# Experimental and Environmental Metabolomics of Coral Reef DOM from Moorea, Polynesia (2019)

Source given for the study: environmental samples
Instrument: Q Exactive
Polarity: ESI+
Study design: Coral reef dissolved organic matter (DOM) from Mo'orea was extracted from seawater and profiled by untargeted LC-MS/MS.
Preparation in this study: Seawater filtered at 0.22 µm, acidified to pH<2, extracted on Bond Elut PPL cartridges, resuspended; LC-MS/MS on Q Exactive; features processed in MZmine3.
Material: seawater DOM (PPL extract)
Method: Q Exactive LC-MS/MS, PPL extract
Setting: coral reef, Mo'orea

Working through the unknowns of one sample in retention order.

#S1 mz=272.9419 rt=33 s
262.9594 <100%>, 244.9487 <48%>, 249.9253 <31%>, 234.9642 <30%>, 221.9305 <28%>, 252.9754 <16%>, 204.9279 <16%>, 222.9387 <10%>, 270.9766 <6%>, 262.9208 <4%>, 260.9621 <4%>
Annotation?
Reads as inorganic or metal-containing ion.

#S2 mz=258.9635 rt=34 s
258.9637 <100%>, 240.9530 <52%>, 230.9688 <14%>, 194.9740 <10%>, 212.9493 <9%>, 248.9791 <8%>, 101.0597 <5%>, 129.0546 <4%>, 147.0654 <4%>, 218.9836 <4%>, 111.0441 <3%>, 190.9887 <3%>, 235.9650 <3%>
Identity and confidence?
Reads as inorganic or metal-containing ion.

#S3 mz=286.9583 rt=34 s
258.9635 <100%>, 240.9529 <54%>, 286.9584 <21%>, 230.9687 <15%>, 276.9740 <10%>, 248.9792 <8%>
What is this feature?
Reads as inorganic or metal-containing ion.

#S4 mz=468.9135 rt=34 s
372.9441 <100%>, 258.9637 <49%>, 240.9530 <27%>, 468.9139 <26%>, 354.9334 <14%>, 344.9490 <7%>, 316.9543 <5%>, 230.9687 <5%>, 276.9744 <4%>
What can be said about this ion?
Reads as inorganic or metal-containing ion.

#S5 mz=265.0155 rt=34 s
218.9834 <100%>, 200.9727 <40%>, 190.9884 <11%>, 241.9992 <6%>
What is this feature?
Reads as metal adduct ion.

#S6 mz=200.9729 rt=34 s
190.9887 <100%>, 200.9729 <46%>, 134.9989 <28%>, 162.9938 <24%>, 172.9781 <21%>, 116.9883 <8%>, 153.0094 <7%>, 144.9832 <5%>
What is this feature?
Probably not a sample metabolite as such: calcium adduct ion, CaC8H3NO3+.

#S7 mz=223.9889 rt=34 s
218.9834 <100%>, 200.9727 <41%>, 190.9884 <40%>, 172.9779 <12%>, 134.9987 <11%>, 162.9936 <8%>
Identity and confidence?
Reads as metal adduct ion.

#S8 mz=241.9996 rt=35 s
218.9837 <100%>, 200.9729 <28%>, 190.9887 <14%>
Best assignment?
Reads as inorganic or metal-containing ion.

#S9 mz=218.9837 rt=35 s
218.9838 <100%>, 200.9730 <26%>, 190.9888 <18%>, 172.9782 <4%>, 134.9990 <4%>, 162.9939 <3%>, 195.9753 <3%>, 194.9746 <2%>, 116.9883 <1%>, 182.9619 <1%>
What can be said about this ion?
Reads as inorganic or metal-containing ion.

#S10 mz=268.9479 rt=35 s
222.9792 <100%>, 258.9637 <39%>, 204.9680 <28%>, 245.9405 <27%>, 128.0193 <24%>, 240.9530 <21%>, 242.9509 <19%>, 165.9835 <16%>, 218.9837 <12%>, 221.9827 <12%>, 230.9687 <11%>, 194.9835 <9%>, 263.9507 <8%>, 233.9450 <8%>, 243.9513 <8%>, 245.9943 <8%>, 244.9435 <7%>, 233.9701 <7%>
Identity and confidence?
Reads as inorganic or metal-containing ion.

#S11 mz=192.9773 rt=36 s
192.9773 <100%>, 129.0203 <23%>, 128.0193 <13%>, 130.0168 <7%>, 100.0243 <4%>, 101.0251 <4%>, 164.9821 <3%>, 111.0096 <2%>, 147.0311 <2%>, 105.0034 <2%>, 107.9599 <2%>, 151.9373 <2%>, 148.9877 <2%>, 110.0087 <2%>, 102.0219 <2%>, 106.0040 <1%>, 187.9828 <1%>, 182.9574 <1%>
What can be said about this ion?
Probably not a sample metabolite as such: calcium adduct ion, CaC3H4N3O3Na+. This scan alone may not settle the call.

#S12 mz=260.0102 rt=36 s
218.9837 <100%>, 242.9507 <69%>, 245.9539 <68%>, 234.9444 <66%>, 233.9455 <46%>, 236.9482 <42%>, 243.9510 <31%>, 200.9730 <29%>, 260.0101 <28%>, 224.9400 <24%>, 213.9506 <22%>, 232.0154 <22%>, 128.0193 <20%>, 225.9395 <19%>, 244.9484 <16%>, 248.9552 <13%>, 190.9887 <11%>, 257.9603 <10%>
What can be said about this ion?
Reads as inorganic or metal-containing ion.

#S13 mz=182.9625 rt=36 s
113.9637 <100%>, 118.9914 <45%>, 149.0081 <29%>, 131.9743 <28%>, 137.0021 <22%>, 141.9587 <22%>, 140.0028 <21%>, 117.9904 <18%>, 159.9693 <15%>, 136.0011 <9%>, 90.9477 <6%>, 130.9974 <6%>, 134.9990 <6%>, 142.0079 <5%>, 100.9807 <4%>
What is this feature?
Reads as inorganic or metal-containing ion. This scan alone may not settle the call.

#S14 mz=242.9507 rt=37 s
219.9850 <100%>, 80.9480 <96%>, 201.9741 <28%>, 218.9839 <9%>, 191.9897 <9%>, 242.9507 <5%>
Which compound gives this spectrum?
Reads as inorganic or metal-containing ion.

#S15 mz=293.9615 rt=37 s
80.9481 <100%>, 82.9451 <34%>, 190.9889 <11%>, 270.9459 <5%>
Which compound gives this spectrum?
Reads as inorganic or metal-containing ion.

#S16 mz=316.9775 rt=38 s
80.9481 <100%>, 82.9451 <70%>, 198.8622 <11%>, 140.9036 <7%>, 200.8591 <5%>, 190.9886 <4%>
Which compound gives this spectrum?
Reads as inorganic or metal-containing ion.

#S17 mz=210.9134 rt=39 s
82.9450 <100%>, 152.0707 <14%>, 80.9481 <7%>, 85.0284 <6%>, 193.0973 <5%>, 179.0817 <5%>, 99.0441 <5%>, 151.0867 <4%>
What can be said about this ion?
Unassigned.

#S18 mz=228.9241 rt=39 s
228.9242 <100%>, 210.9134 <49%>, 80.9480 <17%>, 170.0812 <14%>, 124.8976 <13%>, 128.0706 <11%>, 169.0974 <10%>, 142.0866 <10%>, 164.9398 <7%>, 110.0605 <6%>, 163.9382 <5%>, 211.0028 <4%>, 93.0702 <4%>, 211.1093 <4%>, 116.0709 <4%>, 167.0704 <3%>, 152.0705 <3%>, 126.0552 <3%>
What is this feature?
Reads as inorganic or metal-containing ion. This scan alone may not settle the call.

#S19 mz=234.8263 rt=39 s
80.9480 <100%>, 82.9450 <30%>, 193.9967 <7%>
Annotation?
Reads as inorganic or metal-containing ion.

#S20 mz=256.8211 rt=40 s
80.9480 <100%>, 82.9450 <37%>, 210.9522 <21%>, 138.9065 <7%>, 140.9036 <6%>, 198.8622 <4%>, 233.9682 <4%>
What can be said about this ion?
Reads as inorganic or metal-containing ion.

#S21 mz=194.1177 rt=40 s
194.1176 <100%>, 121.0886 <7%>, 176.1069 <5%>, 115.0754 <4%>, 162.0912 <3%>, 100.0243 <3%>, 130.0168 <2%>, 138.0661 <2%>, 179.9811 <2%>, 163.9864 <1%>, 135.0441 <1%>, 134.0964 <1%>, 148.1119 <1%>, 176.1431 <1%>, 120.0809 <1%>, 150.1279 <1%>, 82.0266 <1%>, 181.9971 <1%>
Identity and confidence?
Precursor loses H2O to 176.1069, CH4O to 162.0912, C3H9N to 135.0441, C2H4O2 to 134.0964. Ion C11H16NO2+, likely [M+H]+ of C11H15NO2; structure open.

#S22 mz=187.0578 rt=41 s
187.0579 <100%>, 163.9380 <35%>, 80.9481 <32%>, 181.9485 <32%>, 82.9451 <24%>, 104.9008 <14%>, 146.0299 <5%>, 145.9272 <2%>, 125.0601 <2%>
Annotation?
Best ion formula, uncertain: C6H12NaO5+. This scan alone may not settle the call. Some main peaks are unassigned, so the spectrum may be mixed.

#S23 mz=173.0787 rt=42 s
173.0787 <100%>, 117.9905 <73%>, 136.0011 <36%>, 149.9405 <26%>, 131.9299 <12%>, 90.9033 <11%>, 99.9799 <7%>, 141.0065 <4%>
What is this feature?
Reads as inorganic or metal-containing ion. This scan alone may not settle the call.

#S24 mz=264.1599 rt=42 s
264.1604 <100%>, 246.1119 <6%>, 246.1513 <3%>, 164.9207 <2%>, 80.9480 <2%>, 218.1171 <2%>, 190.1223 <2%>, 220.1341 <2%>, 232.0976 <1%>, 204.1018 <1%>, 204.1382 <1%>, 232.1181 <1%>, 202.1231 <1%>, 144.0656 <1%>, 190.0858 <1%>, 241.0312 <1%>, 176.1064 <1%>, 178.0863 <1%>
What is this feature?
Precursor loses C2H6O to 218.1171, C2H4O2 to 204.1382. Best ion formula, uncertain: C15H22NO3+. This scan alone may not settle the call.

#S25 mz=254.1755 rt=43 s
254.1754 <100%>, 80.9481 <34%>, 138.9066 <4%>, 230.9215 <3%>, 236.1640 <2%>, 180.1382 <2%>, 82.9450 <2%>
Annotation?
Best ion formula, uncertain: C14H24NO3+. This ion alone may not settle the call.
